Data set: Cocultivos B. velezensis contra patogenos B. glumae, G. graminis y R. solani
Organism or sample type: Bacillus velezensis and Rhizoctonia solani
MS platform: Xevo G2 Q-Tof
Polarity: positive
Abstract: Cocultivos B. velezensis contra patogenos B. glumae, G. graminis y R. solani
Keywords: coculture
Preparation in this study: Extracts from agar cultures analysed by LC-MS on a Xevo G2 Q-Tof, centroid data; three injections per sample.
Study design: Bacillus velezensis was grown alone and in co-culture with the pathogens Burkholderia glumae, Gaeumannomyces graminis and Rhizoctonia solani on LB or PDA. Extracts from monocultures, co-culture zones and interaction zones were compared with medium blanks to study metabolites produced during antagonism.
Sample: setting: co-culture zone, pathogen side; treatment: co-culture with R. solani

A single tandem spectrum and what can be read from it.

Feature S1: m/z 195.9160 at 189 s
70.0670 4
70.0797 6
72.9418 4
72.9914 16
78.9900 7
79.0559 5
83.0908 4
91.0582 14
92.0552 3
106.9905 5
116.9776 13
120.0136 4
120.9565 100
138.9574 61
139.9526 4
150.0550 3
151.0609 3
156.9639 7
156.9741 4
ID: Reads as inorganic or metal-containing ion.
